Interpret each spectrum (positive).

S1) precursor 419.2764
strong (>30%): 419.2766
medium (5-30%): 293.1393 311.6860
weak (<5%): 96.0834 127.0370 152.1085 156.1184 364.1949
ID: Tentative composition C23H40NaO5+. A better scan would help confirm this. It comes off at 6.4 min.

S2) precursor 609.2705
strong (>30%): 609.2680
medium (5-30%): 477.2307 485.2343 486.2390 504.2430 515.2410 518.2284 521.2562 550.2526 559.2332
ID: Tentative composition C35H37N4O6+. Likely class: Tetrapyrroles and derivatives. (p = 0.57). It comes off at 7.9 min.
Assigned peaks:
- 477.2307 = C30H29N4O2+
- 486.2390 = C29H32N3O4+
- 504.2430 = C33H32N2O3+•
- 518.2284 = C29H32N3O6+
- 521.2562 = C32H33N4O3+
- 559.2332 = C34H31N4O4+
- 609.2680 = precursor

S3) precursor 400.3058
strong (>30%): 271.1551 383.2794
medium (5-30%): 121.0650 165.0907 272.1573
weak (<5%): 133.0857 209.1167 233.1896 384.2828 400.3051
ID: Tentatively Triton X-45(n=4), CC(C)(C)CC(C)(C)c1ccc(OCCOCCOCCOCCO)cc1 (C22H38O5, [M+NH4]+). Likely class: Benzene and substituted derivatives. (p = 0.68). It comes off at 5.5 min.
Ranked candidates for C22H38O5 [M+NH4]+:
- Triton X-45(n=4), CC(C)(C)CC(C)(C)c1ccc(OCCOCCOCCOCCO)cc1: 0.68
- CCCCCC(C)(C)c1ccc(OCCOCCOCCOCCO)cc1: 0.03
- something else: 0.29
Assigned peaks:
- 121.0650 = C8H9O+
- 165.0907 = C10H13O2+
- 271.1551 = C14H23O5+
- 383.2794 = C22H39O5+
- 400.3051 = precursor

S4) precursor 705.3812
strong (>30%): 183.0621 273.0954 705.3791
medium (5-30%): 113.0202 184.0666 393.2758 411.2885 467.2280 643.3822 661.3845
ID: Tentative composition C36H58NaO12+. (p = 0.51). It comes off at 5.7 min.
Assigned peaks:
- 113.0202 = C3H6NaO3+
- 183.0621 = C7H12NaO4+
- 393.2758 = C25H38NaO2+
- 643.3822 = C35H56NaO9+
- 705.3791 = precursor

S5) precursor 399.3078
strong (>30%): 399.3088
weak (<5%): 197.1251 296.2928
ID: Composition C21H44NaO5+; not identified further. Another ion of the same compound would help confirm this. It comes off at 7.2 min.

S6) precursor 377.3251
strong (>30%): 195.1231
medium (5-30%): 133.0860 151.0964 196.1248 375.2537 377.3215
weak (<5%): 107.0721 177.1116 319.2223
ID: [M+H]+ of C21H44O5; a weak lead is 2-[2-[2-(2-tridecoxyethoxy)ethoxy]ethoxy]ethanol, CCCCCCCCCCCCCOCCOCCOCCOCCO or something close to it. Likely class: Organooxygen compounds. (p = 0.57). It comes off at 7.2 min.
Ranked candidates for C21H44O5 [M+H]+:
- 2-[2-[2-(2-tridecoxyethoxy)ethoxy]ethoxy]ethanol, CCCCCCCCCCCCCOCCOCCOCCOCCO: 0.57
- something else: 0.43
Assigned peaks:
- 151.0964 = C6H15O4+
- 195.1231 = C8H19O5+
- 377.3215 = precursor

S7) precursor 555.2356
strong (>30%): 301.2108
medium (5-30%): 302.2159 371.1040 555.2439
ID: Tentative composition C33H32N4NaO3+. Another ion of the same compound would help confirm this. It comes off at 8.7 min.

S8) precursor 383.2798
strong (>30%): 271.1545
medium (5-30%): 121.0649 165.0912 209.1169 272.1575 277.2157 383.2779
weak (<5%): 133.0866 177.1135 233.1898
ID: Tentatively Triton X-45(n=4), CC(C)(C)CC(C)(C)c1ccc(OCCOCCOCCOCCO)cc1 (C22H38O5, [M+H]+). (p = 0.70). It comes off at 5.5 min.
Ranked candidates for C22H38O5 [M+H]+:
- Triton X-45(n=4), CC(C)(C)CC(C)(C)c1ccc(OCCOCCOCCOCCO)cc1: 0.70
- CCCCCC(C)(C)c1ccc(OCCOCCOCCOCCO)cc1: 0.04
- something else: 0.26
Assigned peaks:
- 121.0649 = C8H9O+
- 165.0912 = C10H13O2+
- 209.1169 = C12H17O3+
- 271.1545 = C14H23O5+
- 277.2157 = C18H29O2+
- 383.2779 = precursor

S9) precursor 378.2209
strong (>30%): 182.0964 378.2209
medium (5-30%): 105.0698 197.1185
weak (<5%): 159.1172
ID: Tentatively 4-(1-phenylethyl)-N-[4-(1-phenylethyl)phenyl]aniline, CC(c1ccccc1)c1ccc(Nc2ccc(C(C)c3ccccc3)cc2)cc1 (C28H27N, [M+H]+). A better scan would help confirm this. (p = 0.60). It comes off at 8.5 min.
Ranked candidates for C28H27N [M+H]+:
- 4-(1-phenylethyl)-N-[4-(1-phenylethyl)phenyl]aniline, CC(c1ccccc1)c1ccc(Nc2ccc(C(C)c3ccccc3)cc2)cc1: 0.60
- something else: 0.40
Assigned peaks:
- 105.0698 = C8H9+
- 159.1172 = C12H15+
- 182.0964 = C13H12N+
- 378.2209 = precursor

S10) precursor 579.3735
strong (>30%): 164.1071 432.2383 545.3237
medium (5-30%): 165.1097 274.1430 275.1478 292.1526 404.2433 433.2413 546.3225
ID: Tentative composition C30H51N4O7+. (p = 0.51). It comes off at 5.1 min.
Assigned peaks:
- 164.1071 = C10H14NO+
- 274.1430 = C16H20NO3+
- 404.2433 = C23H34NO5+
- 432.2383 = C24H34NO6+

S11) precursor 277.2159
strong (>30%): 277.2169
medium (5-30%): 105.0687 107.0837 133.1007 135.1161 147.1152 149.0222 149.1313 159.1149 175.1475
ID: Composition C18H29O2+; not identified further. It comes off at 6.9 min.

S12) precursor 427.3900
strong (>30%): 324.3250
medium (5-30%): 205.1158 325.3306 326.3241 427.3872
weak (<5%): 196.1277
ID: Likely formula C25H50N2O3 ([M+H]+, ion C25H51N2O3+). (p = 0.76). It comes off at 6.4 min.
Ranked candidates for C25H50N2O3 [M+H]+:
- carboxymethyl-dimethyl-[3-(octadecanoylamino)propyl]azanium, CCCCCCCCCCCCCCCCCC(=O)NCCC[N+](C)(C)CC(=O)[O-]: 0.49
- CC(C)CCCCCCCCCCCCCCC(=O)NCCC[N+](C)(C)CC(=O)[O-]: 0.05
- something else: 0.46
Assigned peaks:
- 324.3250 = C21H42NO+
- 427.3872 = precursor

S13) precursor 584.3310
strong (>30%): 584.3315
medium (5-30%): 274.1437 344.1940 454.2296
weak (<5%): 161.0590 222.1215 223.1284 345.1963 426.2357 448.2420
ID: Tentative composition C30H47N3NaO7+. (p = 0.74). It comes off at 5.0 min.
Assigned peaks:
- 161.0590 = C10H9O2+
- 222.1215 = C9H17N3NaO2+
- 223.1284 = C8H19N2O5+
- 274.1437 = C16H20NO3+
- 344.1940 = C17H27N3NaO3+
- 454.2296 = C23H33N3NaO5+
- 584.3315 = precursor

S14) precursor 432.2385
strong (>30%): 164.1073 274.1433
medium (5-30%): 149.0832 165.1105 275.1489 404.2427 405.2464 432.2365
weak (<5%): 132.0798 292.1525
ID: Neutral losses: CO to 404.2427. Fragments with one fitting formula: 164.1073 C10H14NO+. No formula scored well. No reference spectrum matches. It comes off at 5.0 min.

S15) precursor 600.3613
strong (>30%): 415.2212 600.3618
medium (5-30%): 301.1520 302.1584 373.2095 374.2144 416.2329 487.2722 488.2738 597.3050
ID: Tentative composition C31H51N3NaO7+. Another ion of the same compound would help confirm this. (p = 0.87). It comes off at 6.5 min.
Assigned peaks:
- 301.1520 = C15H22N2NaO3+
- 374.2144 = C16H33NNaO7+
- 600.3618 = precursor

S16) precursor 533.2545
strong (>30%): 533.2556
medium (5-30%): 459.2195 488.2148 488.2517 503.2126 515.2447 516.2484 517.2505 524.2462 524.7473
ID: Tentative composition C33H33N4O3+. A better scan would help confirm this. It comes off at 8.6 min.

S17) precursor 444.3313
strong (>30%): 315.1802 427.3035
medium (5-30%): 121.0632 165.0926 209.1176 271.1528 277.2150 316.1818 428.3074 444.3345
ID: Tentative composition C24H46NO6+. A better scan would help confirm this. (p = 0.72). It comes off at 5.5 min.
Assigned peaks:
- 209.1176 = C12H17O3+
- 271.1528 = C14H23O5+
- 315.1802 = C16H27O6+
- 427.3035 = C24H43O6+
- 444.3345 = precursor

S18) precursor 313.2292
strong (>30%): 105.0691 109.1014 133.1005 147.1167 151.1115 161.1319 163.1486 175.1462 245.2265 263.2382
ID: Fragments with one fitting formula: 163.1486 C12H19+, 147.1167 C11H15+, 109.1014 C8H13+. No formula scored well. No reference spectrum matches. It comes off at 8.1 min.

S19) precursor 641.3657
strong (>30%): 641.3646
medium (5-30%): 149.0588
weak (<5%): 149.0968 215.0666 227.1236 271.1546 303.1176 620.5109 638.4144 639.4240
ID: Tentative composition C35H54NaO9+. (p = 0.51). It comes off at 8.0 min.
Ranked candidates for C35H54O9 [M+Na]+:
- CC(C)(C)CC(C)(C)c1ccc(OCCOCCOCCOCCOCCOCCOCCOC(=O)c2ccccc2)cc1 (in silico): 0.13
- something else: 0.87
Assigned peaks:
- 149.0588 = C9H9O2+
- 149.0968 = C10H13O+
- 215.0666 = C11H12NaO3+
- 271.1546 = C14H23O5+
- 303.1176 = C24H15+
- 641.3646 = precursor

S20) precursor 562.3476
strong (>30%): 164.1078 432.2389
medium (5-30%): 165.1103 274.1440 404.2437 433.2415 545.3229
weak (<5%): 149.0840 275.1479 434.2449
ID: Tentative composition C30H48N3O7+. Another ion of the same compound would help confirm this. (p = 0.71). It comes off at 5.0 min.
Assigned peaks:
- 164.1078 = C10H14NO+
- 274.1440 = C16H20NO3+
- 404.2437 = C23H34NO5+
- 432.2389 = C24H34NO6+
- 545.3229 = C30H45N2O7+

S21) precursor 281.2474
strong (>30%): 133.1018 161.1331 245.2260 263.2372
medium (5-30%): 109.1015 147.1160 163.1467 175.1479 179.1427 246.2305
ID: Likely formula C18H32O2 ([M+H]+, ion C18H33O2+). (p = 0.79). It comes off at 8.1 min.
Assigned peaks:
- 109.1015 = C8H13+
- 133.1018 = C10H13+
- 147.1160 = C11H15+
- 179.1427 = C12H19O+
- 245.2260 = C18H29+
- 263.2372 = C18H31O+

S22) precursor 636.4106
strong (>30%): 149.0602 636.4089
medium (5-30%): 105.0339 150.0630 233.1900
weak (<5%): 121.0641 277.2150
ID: Likely formula C35H54O9 ([M+NH4]+, ion C35H58NO9+). Likely class: Benzene and substituted derivatives. (p = 0.89). It comes off at 8.0 min.
Ranked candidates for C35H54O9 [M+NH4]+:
- CC(C)(C)CC(C)(C)c1ccc(OCCOCCOCCOCCOCCOCCOCCOC(=O)c2ccccc2)cc1 (in silico): 0.17
- CCCCCCCCc1ccc(OCCOCCOCCOCCOCCOCCOCCOC(=O)c2ccccc2)cc1: 0.04
- something else: 0.79
Assigned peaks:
- 105.0339 = C7H5O+
- 149.0602 = C9H9O2+
- 233.1900 = C16H25O+
- 277.2150 = C18H29O2+
- 636.4089 = precursor

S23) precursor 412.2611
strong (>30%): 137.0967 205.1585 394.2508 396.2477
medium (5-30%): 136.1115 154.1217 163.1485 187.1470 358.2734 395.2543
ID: Neutral losses: H2O to 394.2508. Fragments with one fitting formula: 163.1485 C12H19+, 137.0967 C9H13O+, 136.1115 C9H14N+. No formula scored well. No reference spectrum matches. It comes off at 5.8 min.

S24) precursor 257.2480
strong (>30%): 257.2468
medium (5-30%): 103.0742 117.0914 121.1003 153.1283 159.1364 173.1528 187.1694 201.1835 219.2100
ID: Tentative composition C16H33O2+. (p = 0.80). It comes off at 8.7 min.
Ranked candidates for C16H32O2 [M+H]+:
- Methyl pentadecanoate, CCCCCCCCCCCCCCC(=O)OC: 0.18
- something else: 0.82
Assigned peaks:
- 117.0914 = C6H13O2+
- 121.1003 = C9H13+
- 173.1528 = C10H21O2+
- 187.1694 = C11H23O2+
- 201.1835 = C12H25O2+
- 257.2468 = precursor

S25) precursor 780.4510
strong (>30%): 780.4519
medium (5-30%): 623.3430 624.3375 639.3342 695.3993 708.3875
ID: Tentative composition C39H67NNaO13+. (p = 0.83). It comes off at 6.3 min.
Ranked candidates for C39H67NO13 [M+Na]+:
- CCCNC(=O)OCC1(O)OC(C2CC(C)C(C3(CO)CCC(C4(C)CCC5(CC(O)C(C)C(C(C)C(OC)C(C)C(=O)O)O5)O4)O3)O2)C(C)CC1C: 0.08
- CCC1CC(C)C(=O)C=CC(CO)=CC(COC2OC(C)C(O)C(OC)C2OC)C(CC)OC(=O)CC(O)C(C)C1OC1OC(C)CC(N(C)C)C1O: 0.05
- something else: 0.87

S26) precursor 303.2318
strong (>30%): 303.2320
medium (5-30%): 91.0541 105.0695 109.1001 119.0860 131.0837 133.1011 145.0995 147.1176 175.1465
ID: Composition C20H31O2+; not identified further. (p = 1.00). It comes off at 7.4 min.
Assigned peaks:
- 91.0541 = C7H7+
- 105.0695 = C8H9+
- 109.1001 = C8H13+
- 119.0860 = C9H11+
- 133.1011 = C10H13+
- 147.1176 = C11H15+
- 303.2320 = precursor

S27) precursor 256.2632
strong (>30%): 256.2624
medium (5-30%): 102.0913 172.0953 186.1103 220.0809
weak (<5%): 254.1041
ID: Tentative composition C16H34NO+. A better scan would help confirm this. It comes off at 7.7 min.

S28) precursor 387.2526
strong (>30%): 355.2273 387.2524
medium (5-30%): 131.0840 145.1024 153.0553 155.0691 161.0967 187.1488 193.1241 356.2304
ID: Likely formula C24H34O4 ([M+H]+, ion C24H35O4+). (p = 0.73). It comes off at 5.9 min.
Assigned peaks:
- 153.0553 = C8H9O3+
- 155.0691 = C8H11O3+
- 161.0967 = C11H13O+
- 187.1488 = C14H19+
- 355.2273 = C23H31O3+
- 387.2524 = precursor

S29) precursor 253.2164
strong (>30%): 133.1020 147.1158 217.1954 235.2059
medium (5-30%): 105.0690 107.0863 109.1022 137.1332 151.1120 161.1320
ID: Likely formula C16H28O2 ([M+H]+, ion C16H29O2+). (p = 0.75). It comes off at 6.9 min.
Ranked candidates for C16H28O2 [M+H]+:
- 5-[(Z)-dodec-5-enyl]oxolan-2-one, CCCCCCC=CCCCCC1CCC(=O)O1: 0.27
- 6-[(Z)-undec-4-enyl]oxan-2-one, CCCCCCC=CCCCC1CCCC(=O)O1: 0.04
- something else: 0.69
Assigned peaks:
- 105.0690 = C8H9+
- 107.0863 = C8H11+
- 109.1022 = C8H13+
- 133.1020 = C10H13+
- 137.1332 = C10H17+
- 151.1120 = C10H15O+
- 217.1954 = C16H25+
- 235.2059 = C16H27O+

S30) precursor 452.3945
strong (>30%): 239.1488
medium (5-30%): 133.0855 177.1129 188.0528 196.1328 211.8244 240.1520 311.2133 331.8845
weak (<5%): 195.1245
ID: Tentative composition C24H54NO6+. (p = 0.58). It comes off at 7.8 min.
Ranked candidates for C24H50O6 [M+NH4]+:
- CCCCCCCCCCCCCCOCCOCCOCCOCCOCCO: 0.38
- something else: 0.62
Assigned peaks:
- 196.1328 = C11H18NO2+
- 239.1488 = C10H23O6+

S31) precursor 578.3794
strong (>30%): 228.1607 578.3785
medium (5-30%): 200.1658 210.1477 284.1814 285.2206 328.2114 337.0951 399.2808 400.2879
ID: Tentative composition C31H52N3O7+. (p = 0.88). It comes off at 6.5 min.
Assigned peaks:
- 200.1658 = C11H22NO2+
- 210.1477 = C12H20NO2+
- 228.1607 = C12H22NO3+
- 284.1814 = C10H26N3O6+
- 285.2206 = C20H29O+
- 328.2114 = C17H30NO5+
- 399.2808 = C28H35N2+
- 400.2879 = C28H36N2+•
- 578.3785 = precursor

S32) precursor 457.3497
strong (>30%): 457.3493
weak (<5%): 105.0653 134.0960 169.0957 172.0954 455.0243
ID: Composition C24H50NaO6+; not identified further. Another ion of the same compound would help confirm this. It comes off at 7.8 min.

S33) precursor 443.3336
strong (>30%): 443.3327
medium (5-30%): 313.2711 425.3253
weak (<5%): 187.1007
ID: Tentative composition C23H48NaO6+. Another ion of the same compound would help confirm this. It comes off at 7.1 min.

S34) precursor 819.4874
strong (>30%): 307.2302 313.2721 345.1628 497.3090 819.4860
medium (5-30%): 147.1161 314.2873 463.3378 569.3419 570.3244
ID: Fragments with one fitting formula: 147.1161 C11H15+. No formula scored well. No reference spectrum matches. It comes off at 8.7 min.

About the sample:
Source: Cyanobacteria
MS platform: maXis
Dataset: Cyanobacteria Plate 32 33 34
